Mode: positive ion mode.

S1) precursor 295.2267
55.055 155 C4H7+
67.055 466 C5H7+
69.071 129 C5H9+
79.055 223 C6H7+
81.071 325 C6H9+
83.086 194 C6H11+
91.055 123 C7H7+
93.070 319 C7H9+
95.086 184 C7H11+
105.070 58 C8H9+
107.086 152 C8H11+
109.101 48 C8H13+
119.086 55 C9H11+
121.102 359 C9H13+
131.085 56 C10H11+
133.101 64 C10H13+
135.117 316 C10H15+
147.117 87 C11H15+
149.133 70 C11H17+
151.112 58 C10H15O+
153.090 47
159.117 59 C12H15+
165.127 47 C11H17O+
259.205 102
260.876 47
277.216 999
295.227 435 C18H31O3+ (precursor)
-> The ion is C18H31O3+. Confidence 1.00. Retention time: 10.7 min.

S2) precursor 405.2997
55.055 206 C4H7+
67.055 132 C5H7+
79.055 63 C6H7+
81.071 224 C6H9+
91.055 76 C7H7+
93.071 173 C7H9+
95.086 196 C7H11+
105.070 216 C8H9+
107.086 155 C8H11+
109.102 70 C8H13+
115.076 92 C6H11O2+
119.086 169 C9H11+
121.102 102 C9H13+
131.086 114 C10H11+
133.101 128 C10H13+
145.101 145 C11H13+
147.117 124 C11H15+
157.101 94 C12H13+
159.117 126 C12H15+
161.133 78 C12H17+
185.133 75 C14H17+
199.149 108 C15H19+
213.164 212 C16H21+
227.180 70 C17H23+
337.253 117 C24H33O+ (CH8O3 lost)
369.279 999
387.289 531
405.300 255 C25H41O4+ (precursor)
-> The ion is C25H41O4+. Confidence 1.00. Retention time: 9.1 min.

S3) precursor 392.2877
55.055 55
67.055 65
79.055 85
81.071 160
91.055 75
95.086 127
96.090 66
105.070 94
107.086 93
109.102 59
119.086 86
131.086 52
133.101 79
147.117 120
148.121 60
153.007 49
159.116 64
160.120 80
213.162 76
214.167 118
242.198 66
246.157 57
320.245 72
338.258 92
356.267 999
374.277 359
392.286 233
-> The ion is C24H39O4+. What was isolated is the M+1 isotope of that ion. Retention time: 7.3 min.

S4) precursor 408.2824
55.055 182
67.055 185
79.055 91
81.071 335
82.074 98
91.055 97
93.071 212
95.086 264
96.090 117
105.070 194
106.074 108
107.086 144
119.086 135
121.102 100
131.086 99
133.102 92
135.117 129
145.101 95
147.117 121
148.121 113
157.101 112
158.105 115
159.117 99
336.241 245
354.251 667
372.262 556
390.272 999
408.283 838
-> The ion is C24H39O5+. What was isolated is the M+1 isotope of that ion. Retention time: 7.3 min.

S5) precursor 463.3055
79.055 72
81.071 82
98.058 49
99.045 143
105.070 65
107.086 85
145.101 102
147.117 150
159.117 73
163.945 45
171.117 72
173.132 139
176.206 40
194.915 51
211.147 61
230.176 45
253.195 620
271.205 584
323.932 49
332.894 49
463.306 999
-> Likely formula C27H42O6 ([M+H]+, ion C27H43O6+). Retention time: 7.8 min.

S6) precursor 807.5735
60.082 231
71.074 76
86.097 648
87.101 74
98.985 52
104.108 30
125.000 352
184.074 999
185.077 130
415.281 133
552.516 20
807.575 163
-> Probably PC 38:6, C46H80NO8P, as [M+H]+. What was isolated is the M+1 isotope of that ion. Confidence 0.75. Retention time: 9.3 min.

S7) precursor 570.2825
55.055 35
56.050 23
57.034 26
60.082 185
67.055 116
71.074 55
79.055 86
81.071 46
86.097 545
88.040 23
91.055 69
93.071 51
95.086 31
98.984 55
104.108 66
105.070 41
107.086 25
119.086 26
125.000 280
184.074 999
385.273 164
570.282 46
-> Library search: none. Formula candidates: C28H45NO9P+ (score 0.56, explains 91%). Top candidate: [M+H]+ of C28H44NO9P. Under C28H45NO9P+: main product ions: 184.074 C5H15NO4P+, 125.000 C2H6O4P+, 105.070 C8H9+, 104.108 C5H14NO+, 98.984 H4O4P+, 93.071 C7H9+, 91.055 C7H7+, 86.097 C5H12N+, 81.071 C6H9+, 79.055 C6H7+, 67.055 C5H7+, 60.082 C3H10N+. Retention time: 10.3 min.

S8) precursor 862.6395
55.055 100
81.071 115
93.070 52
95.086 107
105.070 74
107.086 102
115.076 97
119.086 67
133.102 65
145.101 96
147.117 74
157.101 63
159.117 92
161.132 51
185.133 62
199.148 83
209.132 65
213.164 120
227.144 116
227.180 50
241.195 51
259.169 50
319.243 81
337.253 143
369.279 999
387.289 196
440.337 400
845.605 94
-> The ion is C50H88NO10+. Another ion of the same compound would help confirm this. Retention time: 9.1 min.

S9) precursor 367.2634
55.055 273 C4H7+
67.055 72 C5H7+
73.066 102 C4H9O+
81.071 65 C6H9+
83.086 70 C6H11+
85.066 85 C5H9O+
93.071 58 C7H9+
95.086 180 C7H11+
143.086 257 C11H11+
145.101 100 C11H13+
155.086 83 C12H11+
157.102 161 C12H13+
169.102 125 C13H13+
181.102 52 C14H13+
183.117 139 C14H15+
196.124 60
209.133 136 C16H17+
225.165 121 C17H21+
227.144 66 C16H19O+
235.149 352 C18H19+
249.165 58 C19H21+
253.159 203 C18H21O+
285.185 185
299.199 51
311.201 61
317.226 222
335.236 332
367.263 999 C25H35O2+ (precursor)
-> Likely formula C25H38O4 ([M+H-2H2O]+, ion C25H35O2+). Class: Steroids and steroid derivatives. Confidence 0.75. Retention time: 8.3 min.

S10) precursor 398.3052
54.048 49
55.055 82 C4H7+
67.055 87 C5H7+
69.070 54 C5H9+
79.055 62 C6H7+
81.071 343 C6H9+
85.029 71 C4H5O2+
91.055 51 C7H7+
93.071 155 C7H9+
95.086 225 C7H11+
105.070 100 C8H9+
107.086 147 C8H11+
109.102 105 C8H13+
119.086 109 C9H11+
121.102 125 C9H13+
133.101 141 C10H13+
135.117 179 C10H15+
149.133 68 C11H17+
161.133 78 C12H17+
167.108 53 C10H15O2+
175.148 78 C13H19+
189.165 49 C14H21+
195.137 108
215.180 106 C16H23+
243.211 78
321.258 79 C24H33+ (C2H7NO2 lost)
339.269 187 C24H35O+ (C2H5NO lost)
357.279 999
-> Ion formula probably C26H40NO2+. Confidence 0.65. Retention time: 9.3 min.
Chance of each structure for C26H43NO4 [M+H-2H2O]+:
  CC(=O)NC1CC2CC(O)CCC2(C)C2CCC3(C)C(C(C)CCC(=O)O)CCC3C12 (10%)
  CC(=O)NC1CCC2(C)C(C1)CC(O)C1C2CCC2(C)C(C(C)CCC(=O)O)CCC12 (in silico) (7%)
  something else (83%)

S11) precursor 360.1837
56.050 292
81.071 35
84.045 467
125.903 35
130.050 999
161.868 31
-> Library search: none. Formula candidates: C17H30NO5S+ (score 0.63, explains 67%). Top candidate: [M+H]+ of C17H29NO5S. Under C17H30NO5S+: main product ions: 130.050 C5H8NO3+, 84.045 C4H6NO+, 56.050 C3H6N+. Retention time: 8.2 min.

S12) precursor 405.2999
55.055 307 C4H7+
67.055 269 C5H7+
69.071 136 C5H9+
79.055 197 C6H7+
81.071 536 C6H9+
91.055 197 C7H7+
93.071 254 C7H9+
95.086 308 C7H11+
105.070 640 C8H9+
107.086 301 C8H11+
109.102 219 C8H13+
115.075 192 C6H11O2+
119.086 272 C9H11+
121.102 170 C9H13+
131.086 180 C10H11+
133.101 393 C10H13+
135.117 152 C10H15+
145.101 200 C11H13+
147.117 255 C11H15+
159.117 652 C12H15+
161.132 203 C12H17+
173.132 185 C13H17+
199.149 158 C15H19+
213.164 133 C16H21+
337.254 153 C24H33O+ (CH8O3 lost)
369.279 442
387.289 961
405.300 999 C25H41O4+ (precursor)
-> The ion is C25H41O4+. Confidence 1.00. Retention time: 8.8 min.

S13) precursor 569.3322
55.055 71 C4H7+
67.055 99 C5H7+
81.071 316 C6H9+
83.086 82 C6H11+
93.071 154 C7H9+
95.086 284 C7H11+
105.071 96 C8H9+
107.086 173 C8H11+
109.102 184 C8H13+
119.086 101 C9H11+
121.102 98 C9H13+
133.101 154 C10H13+
135.117 146 C10H15+
147.117 117 C11H15+
149.133 107 C11H17+
153.090 68
161.133 115 C12H17+
163.147 54
195.139 90 C12H19O2+
215.179 102
316.356 72
339.268 107
357.278 999
357.351 62
375.290 318
569.330 249 C30H49O10+ (precursor)
-> The ion is C30H49O10+. Class: Steroids and steroid derivatives. Confidence 1.00. Retention time: 7.3 min.

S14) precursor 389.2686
55.055 167 C4H7+
67.055 140 C5H7+
79.055 96 C6H7+
81.070 257 C6H9+
91.055 104 C7H7+
93.070 210 C7H9+
95.086 216 C7H11+
99.045 78 C5H7O2+
105.070 183 C8H9+
107.086 194 C8H11+
119.086 183 C9H11+
121.102 187 C9H13+
131.086 128 C10H11+
133.101 188 C10H13+
135.117 111 C10H15+
145.101 108 C11H13+
147.117 117 C11H15+
157.102 227 C12H13+
159.117 176 C12H15+
171.117 110 C13H15+
173.132 86 C13H17+
185.133 101 C14H17+
197.133 97 C15H17+
211.148 114
335.237 294 C24H31O+ (3 H2O lost)
353.248 960
371.258 999
389.268 798 C24H37O4+ (precursor)
-> The ion is C24H37O4+. Class: Steroids and steroid derivatives. Confidence 0.99. Retention time: 8.0 min.

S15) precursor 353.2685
53.039 56 C4H5+
55.055 411 C4H7+
57.034 232 C3H5O+
67.055 619 C5H7+
69.071 289 C5H9+
71.050 49 C4H7O+
79.055 219 C6H7+
81.071 569 C6H9+
83.086 227 C6H11+
91.055 126 C7H7+
93.070 344 C7H9+
95.086 409 C7H11+
97.065 69 C6H9O+
97.102 77 C7H13+
105.070 67 C8H9+
107.086 180 C8H11+
109.102 81 C8H13+
121.102 206 C9H13+
135.117 120 C10H15+
161.132 76
247.302 51
353.269 999 C21H37O4+ (precursor)
-> Probably MG 18:3, C21H36O4, as [M+H]+. Confidence 0.76. Retention time: 7.9 min.

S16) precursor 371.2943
55.055 124 C4H7+
67.055 218 C5H7+
69.071 75 C5H9+
79.055 93 C6H7+
81.071 273 C6H9+
83.086 60 C6H11+
91.055 64 C7H7+
93.070 160 C7H9+
95.086 256 C7H11+
105.070 107 C8H9+
107.086 179 C8H11+
109.101 170 C8H13+
119.086 128 C9H11+
121.101 117 C9H13+
133.101 114 C10H13+
135.117 121 C10H15+
145.101 102 C11H13+
147.116 109
149.132 59 C11H17+
161.132 105 C12H17+
175.148 47 C13H19+
201.163 52
211.148 60 C16H19+
215.179 97
261.185 43 C17H25O2+
289.216 47
339.269 52 C24H35O+ (CH4O lost)
371.294 999 C25H39O2+ (precursor)
-> Likely Methyl Deoxycholate, COC(=O)CCC(C)C1CCC2C3CCC4CC(O)CCC4(C)C3CC(O)C12C or a close isomer (C25H42O4, [M+H-2H2O]+). Class: Steroids and steroid derivatives. Confidence 0.82. Retention time: 12.1 min.
Chance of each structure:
  Methyl Deoxycholate, COC(=O)CCC(C)C1CCC2C3CCC4CC(O)CCC4(C)C3CC(O)C12C as [M+H-2H2O]+ (47%)
  COC(=O)CCC(C)C1CCC2C3C(O)CC4CC(O)CCC4(C)C3CCC12C as [M+H-2H2O]+ (6%)
  COC(=O)CCC(C)C1CCC2C3CCC4C=CCCC4(C)C3CC(O)C12C as [M+H-H2O]+ (5%)
  COC(=O)CCC(C)C1CCC2C3CCC4CC(O)CCC4(C)C3C(O)CC12C as [M+H-2H2O]+ (5%)
  CC(CCC(=O)O)C1(C)CCC2C3C(O)CC4CC(O)CCC4(C)C3CCC21C as [M+H-2H2O]+ (3%)
  something else (34%)

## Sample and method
Organism or sample type: Mus musculus
Acquired on: Q Exactive
Preparation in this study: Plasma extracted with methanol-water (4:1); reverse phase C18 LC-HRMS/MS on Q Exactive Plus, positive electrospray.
Run details: health: healthy; extract: methanol-water (4:1); strain: C57Bl/6j; treatment: control diet; material: blood plasma; method: C18 positive, Q Exactive Plus
Project: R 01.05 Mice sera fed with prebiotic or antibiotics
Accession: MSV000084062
